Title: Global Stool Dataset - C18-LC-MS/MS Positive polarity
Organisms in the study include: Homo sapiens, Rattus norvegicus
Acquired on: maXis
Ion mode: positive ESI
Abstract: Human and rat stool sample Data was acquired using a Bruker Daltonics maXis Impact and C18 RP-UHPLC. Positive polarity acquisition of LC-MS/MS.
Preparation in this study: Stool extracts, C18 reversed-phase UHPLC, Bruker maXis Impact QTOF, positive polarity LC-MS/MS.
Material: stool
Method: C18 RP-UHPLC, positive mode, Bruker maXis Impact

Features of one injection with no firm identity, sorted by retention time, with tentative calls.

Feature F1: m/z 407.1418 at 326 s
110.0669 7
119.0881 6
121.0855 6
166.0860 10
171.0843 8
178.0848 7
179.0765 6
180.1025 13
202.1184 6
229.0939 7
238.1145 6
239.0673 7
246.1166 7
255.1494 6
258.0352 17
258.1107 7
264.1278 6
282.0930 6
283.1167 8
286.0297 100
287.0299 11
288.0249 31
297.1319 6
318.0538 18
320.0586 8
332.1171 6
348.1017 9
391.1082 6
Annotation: The ion is C20H24ClN2O5+. A better scan would help confirm this. Some main peaks are unassigned, so the spectrum may be mixed.

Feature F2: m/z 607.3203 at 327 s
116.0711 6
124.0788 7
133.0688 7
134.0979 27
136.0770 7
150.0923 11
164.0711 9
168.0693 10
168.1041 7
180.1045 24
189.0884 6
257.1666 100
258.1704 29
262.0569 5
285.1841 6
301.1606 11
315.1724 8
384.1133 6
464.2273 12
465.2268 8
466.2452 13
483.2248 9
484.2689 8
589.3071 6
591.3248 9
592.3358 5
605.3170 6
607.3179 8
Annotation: Low-mass fragments fit 150.0923 C9H12NO+, 136.0770 C8H10NO+, 116.0711 C5H10NO2+.

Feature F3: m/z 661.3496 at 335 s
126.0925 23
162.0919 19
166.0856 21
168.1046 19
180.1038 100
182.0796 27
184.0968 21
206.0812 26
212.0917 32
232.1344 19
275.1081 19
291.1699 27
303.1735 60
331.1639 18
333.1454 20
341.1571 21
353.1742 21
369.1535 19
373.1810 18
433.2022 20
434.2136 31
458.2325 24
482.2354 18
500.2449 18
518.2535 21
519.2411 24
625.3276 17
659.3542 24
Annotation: Neutral losses: 2 H2O to 625.3276. Low-mass fragments fit 126.0925 C7H12NO+.
